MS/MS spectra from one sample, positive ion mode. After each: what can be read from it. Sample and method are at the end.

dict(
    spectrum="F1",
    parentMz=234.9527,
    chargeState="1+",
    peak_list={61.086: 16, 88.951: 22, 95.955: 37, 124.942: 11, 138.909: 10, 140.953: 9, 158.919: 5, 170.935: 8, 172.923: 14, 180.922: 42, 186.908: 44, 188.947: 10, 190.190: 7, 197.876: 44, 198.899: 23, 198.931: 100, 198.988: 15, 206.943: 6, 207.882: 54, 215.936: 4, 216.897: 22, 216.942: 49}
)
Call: Likely inorganic or metal-containing ion. tR 24.2 min.

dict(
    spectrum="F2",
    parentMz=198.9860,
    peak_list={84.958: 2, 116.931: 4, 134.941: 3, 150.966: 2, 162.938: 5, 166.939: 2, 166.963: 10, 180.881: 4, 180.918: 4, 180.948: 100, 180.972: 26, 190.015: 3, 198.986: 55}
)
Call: Likely inorganic or metal-containing ion. tR 24.2 min.

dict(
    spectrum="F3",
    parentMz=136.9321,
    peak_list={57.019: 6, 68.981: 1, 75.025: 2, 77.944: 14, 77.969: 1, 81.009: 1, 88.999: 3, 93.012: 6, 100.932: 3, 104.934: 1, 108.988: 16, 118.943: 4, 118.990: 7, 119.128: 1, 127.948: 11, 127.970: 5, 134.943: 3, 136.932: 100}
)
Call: Likely inorganic or metal-containing ion. tR 24.2 min.

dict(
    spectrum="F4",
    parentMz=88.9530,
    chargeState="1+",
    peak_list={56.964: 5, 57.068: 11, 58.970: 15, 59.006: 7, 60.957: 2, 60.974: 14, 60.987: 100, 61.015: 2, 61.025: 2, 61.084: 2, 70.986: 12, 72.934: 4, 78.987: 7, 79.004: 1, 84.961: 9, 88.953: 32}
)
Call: Likely inorganic or metal-containing ion. This scan alone may not settle the call. tR 24.2 min.

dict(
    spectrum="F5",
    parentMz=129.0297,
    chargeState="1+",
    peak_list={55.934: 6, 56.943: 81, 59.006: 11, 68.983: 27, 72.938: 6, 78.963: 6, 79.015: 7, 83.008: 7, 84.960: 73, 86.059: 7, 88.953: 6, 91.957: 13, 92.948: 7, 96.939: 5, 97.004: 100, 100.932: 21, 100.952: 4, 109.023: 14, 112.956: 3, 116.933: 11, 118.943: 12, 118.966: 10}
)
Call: Likely inorganic or metal-containing ion. This scan alone may not settle the call. tR 24.3 min.

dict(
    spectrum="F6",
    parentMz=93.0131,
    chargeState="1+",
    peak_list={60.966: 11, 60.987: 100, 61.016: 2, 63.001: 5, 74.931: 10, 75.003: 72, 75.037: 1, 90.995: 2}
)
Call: Mass differences fit H2O to 75.003, CH4O to 60.987. No confident formula. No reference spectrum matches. tR 24.3 min.

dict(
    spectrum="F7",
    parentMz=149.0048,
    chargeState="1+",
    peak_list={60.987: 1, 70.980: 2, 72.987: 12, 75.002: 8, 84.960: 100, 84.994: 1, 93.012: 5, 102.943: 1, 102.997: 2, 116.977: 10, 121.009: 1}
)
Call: Likely inorganic or metal-containing ion. tR 24.3 min.

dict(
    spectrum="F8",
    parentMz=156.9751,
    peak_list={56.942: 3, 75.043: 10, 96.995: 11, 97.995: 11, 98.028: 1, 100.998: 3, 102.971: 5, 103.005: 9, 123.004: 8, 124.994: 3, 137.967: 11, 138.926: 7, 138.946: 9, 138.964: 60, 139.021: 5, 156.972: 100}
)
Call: Likely inorganic or metal-containing ion. This scan alone may not settle the call. tR 24.4 min.

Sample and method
Species: Mus musculus
Acquired on: 6545 Q-TOF LC/MS
Latitude and longitude as deposited: 40.00 N, 83.02 W
Treatment: IL-10 engineered extracellular vesicles
Material: bronchoalveolar lavage fluid
Health: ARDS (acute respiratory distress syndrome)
Extract: chloroform-methanol-water (1:3:1)
Title: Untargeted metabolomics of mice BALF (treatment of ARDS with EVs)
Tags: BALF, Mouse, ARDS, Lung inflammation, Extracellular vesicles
